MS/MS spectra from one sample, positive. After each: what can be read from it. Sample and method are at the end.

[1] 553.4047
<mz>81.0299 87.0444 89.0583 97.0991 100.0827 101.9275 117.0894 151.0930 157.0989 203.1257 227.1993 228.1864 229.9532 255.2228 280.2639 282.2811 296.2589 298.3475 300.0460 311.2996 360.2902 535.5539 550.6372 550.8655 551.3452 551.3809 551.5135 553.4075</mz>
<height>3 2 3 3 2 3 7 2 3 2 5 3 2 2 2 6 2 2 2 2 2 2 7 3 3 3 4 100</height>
Best ion formula, uncertain: C30H58NaO7+. Another ion of the same compound would help confirm this. Elutes at 8.8 min.

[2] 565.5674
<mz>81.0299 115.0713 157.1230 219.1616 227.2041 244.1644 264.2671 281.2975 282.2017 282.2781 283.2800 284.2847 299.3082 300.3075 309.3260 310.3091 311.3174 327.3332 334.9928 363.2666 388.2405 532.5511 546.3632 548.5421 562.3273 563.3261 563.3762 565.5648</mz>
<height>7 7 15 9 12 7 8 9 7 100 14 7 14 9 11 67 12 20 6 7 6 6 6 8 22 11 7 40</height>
<label>"" "" "C9H17O2+" "" "" "" "C18H34N+" "" "" "C18H36NO+" "" "" "" "" "C20H41N2+" "C20H40NO+" "" "" "" "" "" "" "" "C36H70NO2+" "" "" "" "C36H73N2O2+ precursor"</label>
Best ion formula, uncertain: C36H73N2O2+. Estimated probability 0.63. Elutes at 8.8 min.
Chance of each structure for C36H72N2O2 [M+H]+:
- N-[2-(hexadecanoylamino)ethyl]octadecanamide, CCCCCCCCCCCCCCCCCC(=O)NCCNC(=O)CCCCCCCCCCCCCCC (29%)
- N-[4-(hexadecanoylamino)butyl]hexadecanamide, CCCCCCCCCCCCCCCC(=O)NCCCCNC(=O)CCCCCCCCCCCCCCC (9%)
- not listed (62%)

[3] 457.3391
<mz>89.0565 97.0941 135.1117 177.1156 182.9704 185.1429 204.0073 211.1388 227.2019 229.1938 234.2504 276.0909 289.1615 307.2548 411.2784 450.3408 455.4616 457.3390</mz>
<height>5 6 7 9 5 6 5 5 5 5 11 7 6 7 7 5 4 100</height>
Best ion formula, uncertain: C28H45N2O3+. A better scan would help confirm this. Elutes at 8.8 min.

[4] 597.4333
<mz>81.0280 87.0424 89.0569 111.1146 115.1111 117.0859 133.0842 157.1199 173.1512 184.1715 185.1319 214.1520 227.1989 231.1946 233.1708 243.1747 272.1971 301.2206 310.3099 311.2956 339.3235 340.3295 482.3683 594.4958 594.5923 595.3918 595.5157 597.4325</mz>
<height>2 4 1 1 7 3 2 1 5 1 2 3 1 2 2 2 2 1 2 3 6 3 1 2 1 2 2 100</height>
Best ion formula, uncertain: C32H62NaO8+. Another ion of the same compound would help confirm this. Elutes at 8.7 min.

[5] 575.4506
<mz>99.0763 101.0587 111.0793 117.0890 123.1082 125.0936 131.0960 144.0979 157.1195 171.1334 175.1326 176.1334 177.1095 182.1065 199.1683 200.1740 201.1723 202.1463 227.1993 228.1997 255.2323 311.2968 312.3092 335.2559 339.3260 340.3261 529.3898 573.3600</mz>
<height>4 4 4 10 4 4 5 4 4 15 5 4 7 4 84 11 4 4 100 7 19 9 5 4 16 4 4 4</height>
<label>"" "" "" "" "" "" "" "" "" "" "C9H19O3+" "" "" "" "C12H23O2+" "" "" "" "C14H27O2+" "" "C16H31O2+" "" "" "" "C22H43O2+" "" "" ""</label>
Best ion formula, uncertain: C32H63O8+. A better scan would help confirm this. Estimated probability 0.82. Elutes at 8.7 min.

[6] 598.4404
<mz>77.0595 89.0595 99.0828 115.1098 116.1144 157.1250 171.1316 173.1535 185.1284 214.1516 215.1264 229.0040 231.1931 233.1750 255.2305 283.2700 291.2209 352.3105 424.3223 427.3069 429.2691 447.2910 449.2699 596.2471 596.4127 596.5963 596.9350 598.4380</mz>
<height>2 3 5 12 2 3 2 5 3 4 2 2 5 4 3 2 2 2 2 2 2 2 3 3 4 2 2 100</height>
By mass alone: 89.0595 C4H9O2+, 77.0595 C3H9O2+. Often a marker: 89.0595 (polyethylene glycol unit); isomers are possible. Formula: undetermined. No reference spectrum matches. Elutes at 8.8 min.

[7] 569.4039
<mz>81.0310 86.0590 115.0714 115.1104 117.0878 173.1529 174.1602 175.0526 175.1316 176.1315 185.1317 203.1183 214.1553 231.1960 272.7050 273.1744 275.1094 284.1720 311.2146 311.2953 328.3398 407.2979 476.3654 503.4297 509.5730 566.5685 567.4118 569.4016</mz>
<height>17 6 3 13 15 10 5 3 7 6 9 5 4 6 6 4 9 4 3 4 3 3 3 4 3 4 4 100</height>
Best ion formula, uncertain: C30H58NaO8+. A better scan would help confirm this. Elutes at 8.5 min.

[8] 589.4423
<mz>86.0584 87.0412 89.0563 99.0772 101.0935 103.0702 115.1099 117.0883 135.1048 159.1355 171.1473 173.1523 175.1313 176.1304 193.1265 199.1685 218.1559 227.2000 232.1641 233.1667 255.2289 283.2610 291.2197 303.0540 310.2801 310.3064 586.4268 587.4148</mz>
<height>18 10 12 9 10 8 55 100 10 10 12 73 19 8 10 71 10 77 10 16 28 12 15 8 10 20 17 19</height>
Best ion formula, uncertain: C36H61O6+. A better scan would help confirm this. Much of the strong signal is not assigned to this ion. Elutes at 8.7 min.

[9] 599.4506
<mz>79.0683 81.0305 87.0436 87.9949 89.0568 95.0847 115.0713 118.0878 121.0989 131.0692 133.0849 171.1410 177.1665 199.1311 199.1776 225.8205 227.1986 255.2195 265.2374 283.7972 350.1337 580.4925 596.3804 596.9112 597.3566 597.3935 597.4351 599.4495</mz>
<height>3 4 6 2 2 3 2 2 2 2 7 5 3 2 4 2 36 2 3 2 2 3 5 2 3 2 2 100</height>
<label>"" "" "C4H7O2+" "" "" "C7H11+" "" "" "" "C6H11O3+" "" "" "" "" "" "" "C14H27O2+" "" "" "" "" "" "" "" "" "" "" "C34H63O8+ precursor"</label>
Best ion formula, uncertain: C34H63O8+. A better scan would help confirm this. Estimated probability 0.78. Elutes at 8.6 min.

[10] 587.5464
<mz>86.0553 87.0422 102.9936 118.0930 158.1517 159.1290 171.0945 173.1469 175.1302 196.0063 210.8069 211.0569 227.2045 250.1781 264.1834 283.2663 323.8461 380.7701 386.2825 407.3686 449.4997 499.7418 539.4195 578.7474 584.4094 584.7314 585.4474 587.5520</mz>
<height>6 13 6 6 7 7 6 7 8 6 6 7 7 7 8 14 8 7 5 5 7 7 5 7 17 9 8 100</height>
Formula: undetermined. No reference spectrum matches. Elutes at 8.9 min.

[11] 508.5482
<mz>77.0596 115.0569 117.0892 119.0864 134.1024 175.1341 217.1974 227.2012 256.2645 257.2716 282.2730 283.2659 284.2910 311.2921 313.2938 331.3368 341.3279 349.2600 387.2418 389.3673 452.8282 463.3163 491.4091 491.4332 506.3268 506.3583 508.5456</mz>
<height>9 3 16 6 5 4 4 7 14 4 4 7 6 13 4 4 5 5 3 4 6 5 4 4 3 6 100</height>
Best ion formula, uncertain: C34H70NO+. A better scan would help confirm this. Elutes at 8.6 min.

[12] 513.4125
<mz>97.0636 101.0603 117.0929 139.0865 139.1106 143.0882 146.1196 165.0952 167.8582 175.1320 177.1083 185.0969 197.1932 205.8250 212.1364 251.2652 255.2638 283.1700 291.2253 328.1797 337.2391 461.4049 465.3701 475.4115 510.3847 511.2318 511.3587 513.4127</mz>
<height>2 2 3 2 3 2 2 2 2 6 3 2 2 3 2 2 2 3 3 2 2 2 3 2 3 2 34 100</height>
Best ion formula, uncertain: C28H58NaO6+. Another ion of the same compound would help confirm this. Elutes at 8.5 min.

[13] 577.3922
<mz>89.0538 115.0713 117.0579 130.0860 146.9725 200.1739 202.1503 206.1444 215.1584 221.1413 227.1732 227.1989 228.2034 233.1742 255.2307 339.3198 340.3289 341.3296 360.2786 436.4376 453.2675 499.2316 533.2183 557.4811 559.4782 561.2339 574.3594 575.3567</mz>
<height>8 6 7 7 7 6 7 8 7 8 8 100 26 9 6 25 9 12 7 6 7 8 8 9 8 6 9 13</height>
<label>"" "" "" "" "" "" "" "" "" "" "" "C14H27O2+" "" "C12H25O4+" "C16H31O2+" "" "" "" "" "" "C21H41O10+" "" "" "" "" "" "" ""</label>
Best ion formula, uncertain: C30H57O10+. A better scan would help confirm this. Estimated probability 0.78. Elutes at 8.6 min.
Chance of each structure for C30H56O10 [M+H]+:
- CCCCCCCCCCCC(O)CC(=O)OC(CCCCCCC)CC(=O)OC1OC(CO)C(O)C(O)C1O (9%)
- C=C(C)C(=O)OCCOCCOCCOCCOCCOCCOCCOC(=O)CCCCCCCCCCC (7%)
- CCCCCCCCCCCC(CC(=O)OC(=O)CC(O)CCCCCCC)OC1OC(CO)C(O)C(O)C1O (5%)
- not listed (79%)

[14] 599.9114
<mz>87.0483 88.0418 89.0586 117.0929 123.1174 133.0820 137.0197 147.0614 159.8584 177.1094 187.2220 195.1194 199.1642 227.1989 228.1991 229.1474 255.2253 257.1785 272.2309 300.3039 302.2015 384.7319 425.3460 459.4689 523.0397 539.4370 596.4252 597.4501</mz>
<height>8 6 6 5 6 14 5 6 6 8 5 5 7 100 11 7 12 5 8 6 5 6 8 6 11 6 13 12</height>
By mass alone: 123.1174 C9H15+, 89.0586 C4H9O2+. Formula: undetermined. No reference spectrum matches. Elutes at 8.6 min.

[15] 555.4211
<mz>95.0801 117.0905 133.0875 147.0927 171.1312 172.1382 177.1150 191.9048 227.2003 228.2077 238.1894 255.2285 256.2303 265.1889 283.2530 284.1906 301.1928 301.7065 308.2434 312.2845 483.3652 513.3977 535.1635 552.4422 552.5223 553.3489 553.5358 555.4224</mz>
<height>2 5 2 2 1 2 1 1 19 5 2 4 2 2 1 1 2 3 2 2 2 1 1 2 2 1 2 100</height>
<label>"" "C6H13O2+" "" "" "" "" "" "" "C14H27O2+" "" "" "" "" "" "" "" "" "" "" "" "" "" "" "" "" "" "" "C30H60NaO7+ precursor"</label>
Tentatively CCCCCCCCCCCC(=O)OCCOCCOCCOCCOCCOCCCCCCCC or a related isomer (C30H60O7, [M+Na]+). A better scan would help confirm this. Estimated probability 0.60. Elutes at 8.7 min.
Chance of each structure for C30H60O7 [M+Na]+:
- CCCCCCCCCCCC(=O)OCCOCCOCCOCCOCCOCCCCCCCC (60%)
- not listed (40%)

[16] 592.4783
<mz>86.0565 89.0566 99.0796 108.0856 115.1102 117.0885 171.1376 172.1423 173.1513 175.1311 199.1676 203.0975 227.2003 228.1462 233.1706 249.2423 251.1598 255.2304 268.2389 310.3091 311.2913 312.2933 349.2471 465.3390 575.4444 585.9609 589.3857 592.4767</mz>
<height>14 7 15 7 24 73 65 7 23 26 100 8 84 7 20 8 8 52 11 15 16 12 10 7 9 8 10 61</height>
<label>"" "" "C6H11O+" "" "" "" "C10H19O2+" "" "" "" "C12H23O2+" "" "C14H27O2+" "" "" "" "" "C16H31O2+" "" "C20H40NO+" "" "" "" "C24H49O8+" "" "" "" "C32H66NO8+ precursor"</label>
Best ion formula, uncertain: C32H66NO8+. Another ion of the same compound would help confirm this. Estimated probability 0.73. Elutes at 8.7 min.

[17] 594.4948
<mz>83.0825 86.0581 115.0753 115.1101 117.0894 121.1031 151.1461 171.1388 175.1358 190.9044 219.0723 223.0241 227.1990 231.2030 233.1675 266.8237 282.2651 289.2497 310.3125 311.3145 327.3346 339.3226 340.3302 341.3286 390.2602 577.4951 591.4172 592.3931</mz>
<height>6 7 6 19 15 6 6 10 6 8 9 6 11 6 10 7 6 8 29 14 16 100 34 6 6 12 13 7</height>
Best ion formula, uncertain: C32H68NO8+. Another ion of the same compound would help confirm this. Much of the strong signal is not assigned to this ion. Elutes at 8.7 min.

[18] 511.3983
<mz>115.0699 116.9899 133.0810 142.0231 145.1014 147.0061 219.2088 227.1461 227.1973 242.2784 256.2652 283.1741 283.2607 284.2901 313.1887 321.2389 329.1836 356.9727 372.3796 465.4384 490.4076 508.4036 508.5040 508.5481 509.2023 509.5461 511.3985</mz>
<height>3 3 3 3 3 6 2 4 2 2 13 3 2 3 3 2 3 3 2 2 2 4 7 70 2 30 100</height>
Best ion formula, uncertain: C28H56NaO6+. A better scan would help confirm this. Elutes at 8.7 min.

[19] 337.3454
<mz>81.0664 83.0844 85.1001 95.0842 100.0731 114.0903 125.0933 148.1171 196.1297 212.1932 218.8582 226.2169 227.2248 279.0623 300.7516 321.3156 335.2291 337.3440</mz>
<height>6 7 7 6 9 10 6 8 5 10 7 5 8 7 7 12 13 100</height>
Best ion formula, uncertain: C23H45O+. A better scan would help confirm this. Elutes at 8.6 min.

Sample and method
Sample origin: Homo sapiens
Acquired on: maXis
Study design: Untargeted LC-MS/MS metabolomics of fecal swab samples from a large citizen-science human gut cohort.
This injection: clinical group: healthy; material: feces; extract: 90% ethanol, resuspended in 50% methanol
Title: AmericanGut3K dataset
Accession: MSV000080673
